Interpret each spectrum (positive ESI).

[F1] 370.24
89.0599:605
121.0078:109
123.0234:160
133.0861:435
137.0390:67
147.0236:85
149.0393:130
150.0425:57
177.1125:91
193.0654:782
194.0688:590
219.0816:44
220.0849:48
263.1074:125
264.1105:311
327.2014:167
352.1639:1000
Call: Low-mass fragments fit 133.0861 C6H13O3+, 89.0599 C4H9O2+. No confident formula. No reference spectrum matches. Retention time: 3.3 min.

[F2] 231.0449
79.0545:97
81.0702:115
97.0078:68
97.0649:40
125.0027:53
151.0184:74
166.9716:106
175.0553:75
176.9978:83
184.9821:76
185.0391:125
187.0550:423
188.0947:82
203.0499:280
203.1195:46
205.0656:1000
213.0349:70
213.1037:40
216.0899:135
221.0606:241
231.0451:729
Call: Low-mass fragments fit 81.0702 C6H9+, 79.0545 C6H7+. No confident formula. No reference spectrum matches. Retention time: 3.3 min.

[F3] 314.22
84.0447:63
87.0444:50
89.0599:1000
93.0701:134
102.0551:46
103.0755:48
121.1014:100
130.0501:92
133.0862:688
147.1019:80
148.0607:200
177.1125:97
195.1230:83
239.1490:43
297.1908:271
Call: Low-mass fragments fit 121.1014 C9H13+, 93.0701 C7H9+, 89.0599 C4H9O2+, 84.0447 C4H6NO+. No confident formula. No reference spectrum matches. Retention time: 3.4 min.

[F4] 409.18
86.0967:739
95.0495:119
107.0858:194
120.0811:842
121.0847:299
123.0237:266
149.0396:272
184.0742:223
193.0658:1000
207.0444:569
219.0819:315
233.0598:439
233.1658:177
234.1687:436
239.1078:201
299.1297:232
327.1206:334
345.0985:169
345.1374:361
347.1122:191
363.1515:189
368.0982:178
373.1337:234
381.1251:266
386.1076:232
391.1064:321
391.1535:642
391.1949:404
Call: Low-mass fragments fit 120.0811 C8H10N+, 107.0858 C8H11+, 95.0495 C6H7O+, 86.0967 C5H12N+. No confident formula. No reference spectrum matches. Retention time: 3.6 min.

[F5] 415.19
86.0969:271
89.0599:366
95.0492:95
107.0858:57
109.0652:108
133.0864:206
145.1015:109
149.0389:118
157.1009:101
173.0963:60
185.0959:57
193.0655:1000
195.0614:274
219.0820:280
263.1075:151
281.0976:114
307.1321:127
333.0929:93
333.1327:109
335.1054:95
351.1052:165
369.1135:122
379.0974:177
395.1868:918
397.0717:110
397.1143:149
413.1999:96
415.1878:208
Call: Low-mass fragments fit 157.1009 C12H13+, 145.1015 C11H13+, 133.0864 C6H13O3+, 109.0652 C7H9O+, 107.0858 C8H11+, 95.0492 C6H7O+, 89.0599 C4H9O2+, 86.0969 C5H12N+. No confident formula. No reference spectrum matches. Retention time: 3.6 min.

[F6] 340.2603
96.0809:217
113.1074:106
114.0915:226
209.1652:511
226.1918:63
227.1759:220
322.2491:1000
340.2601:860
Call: Low-mass fragments fit 114.0915 C6H12NO+, 113.1074 C6H13N2+, 96.0809 C6H10N+. No confident formula. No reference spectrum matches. Retention time: 3.7 min.

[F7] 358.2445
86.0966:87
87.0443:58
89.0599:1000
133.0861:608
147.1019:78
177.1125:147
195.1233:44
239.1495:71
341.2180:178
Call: Low-mass fragments fit 147.1019 C7H15O3+, 133.0861 C6H13O3+, 89.0599 C4H9O2+, 87.0443 C4H7O2+, 86.0966 C5H12N+. No confident formula. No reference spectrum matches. Retention time: 3.7 min.

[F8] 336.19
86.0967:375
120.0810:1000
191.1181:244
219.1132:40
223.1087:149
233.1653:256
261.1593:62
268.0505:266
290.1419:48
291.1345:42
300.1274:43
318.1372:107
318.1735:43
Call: Low-mass fragments fit 120.0810 C8H10N+, 86.0967 C5H12N+. No confident formula. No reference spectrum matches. Retention time: 3.8 min.

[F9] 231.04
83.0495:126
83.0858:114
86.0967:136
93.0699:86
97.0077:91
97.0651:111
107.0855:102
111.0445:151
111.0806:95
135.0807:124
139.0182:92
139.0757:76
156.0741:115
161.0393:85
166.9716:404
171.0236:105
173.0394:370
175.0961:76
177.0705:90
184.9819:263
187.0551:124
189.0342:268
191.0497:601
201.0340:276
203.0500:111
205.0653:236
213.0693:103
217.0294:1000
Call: Low-mass fragments fit 111.0806 C7H11O+, 111.0445 C6H7O2+, 107.0855 C8H11+, 93.0699 C7H9+, 83.0858 C6H11+. No confident formula. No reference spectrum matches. Retention time: 4.0 min.

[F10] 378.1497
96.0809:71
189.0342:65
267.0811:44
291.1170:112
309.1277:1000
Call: Low-mass fragments fit 96.0809 C6H10N+. No confident formula. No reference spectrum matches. Retention time: 4.0 min.

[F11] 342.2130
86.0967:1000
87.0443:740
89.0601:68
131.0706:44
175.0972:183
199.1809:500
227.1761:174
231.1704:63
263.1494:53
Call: Low-mass fragments fit 89.0601 C4H9O2+, 87.0443 C4H7O2+, 86.0967 C5H12N+. No confident formula. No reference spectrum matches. Retention time: 4.0 min.

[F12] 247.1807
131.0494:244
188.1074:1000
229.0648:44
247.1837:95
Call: No confident formula. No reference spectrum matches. Retention time: 4.1 min.

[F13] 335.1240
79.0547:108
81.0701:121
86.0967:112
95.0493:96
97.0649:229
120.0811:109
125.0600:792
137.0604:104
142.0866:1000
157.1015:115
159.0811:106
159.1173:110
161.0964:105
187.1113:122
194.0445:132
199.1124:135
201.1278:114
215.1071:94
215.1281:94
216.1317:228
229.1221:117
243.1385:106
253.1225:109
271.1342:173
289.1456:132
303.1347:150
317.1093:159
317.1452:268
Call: Low-mass fragments fit 159.1173 C12H15+, 157.1015 C12H13+, 142.0866 C7H12NO2+, 137.0604 C8H9O2+, 125.0600 C7H9O2+, 120.0811 C8H10N+, 97.0649 C6H9O+, 95.0493 C6H7O+, 86.0967 C5H12N+, 81.0701 C6H9+, 79.0547 C6H7+. No confident formula. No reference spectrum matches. Retention time: 4.1 min.

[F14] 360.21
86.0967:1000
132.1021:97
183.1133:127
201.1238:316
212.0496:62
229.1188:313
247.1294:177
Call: Low-mass fragments fit 132.1021 C6H14NO2+, 86.0967 C5H12N+. No confident formula. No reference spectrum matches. Retention time: 4.1 min.

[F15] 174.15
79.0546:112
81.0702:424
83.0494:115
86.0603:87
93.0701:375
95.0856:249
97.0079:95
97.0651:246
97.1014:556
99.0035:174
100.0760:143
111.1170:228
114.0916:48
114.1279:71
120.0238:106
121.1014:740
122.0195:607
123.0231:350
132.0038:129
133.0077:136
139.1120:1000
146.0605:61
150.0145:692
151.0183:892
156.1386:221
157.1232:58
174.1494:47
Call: Low-mass fragments fit 157.1232 C9H17O2+, 156.1386 C9H18NO+, 114.1279 C7H16N+, 111.1170 C8H15+, 100.0760 C5H10NO+, 97.1014 C7H13+, 86.0603 C4H8NO+. No confident formula. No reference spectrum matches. Retention time: 4.1 min.

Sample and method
Source given for the study: Pseudonitzschia
MS platform: Q-Exactive
Study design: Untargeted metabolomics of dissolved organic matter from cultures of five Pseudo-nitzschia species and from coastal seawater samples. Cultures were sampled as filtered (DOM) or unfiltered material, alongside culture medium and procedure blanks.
This injection: material: coastal seawater dissolved organic matter; setting: coastal seawater site; extract: unfiltered
Title: Pseudonitzschia Metabolomes
Keywords: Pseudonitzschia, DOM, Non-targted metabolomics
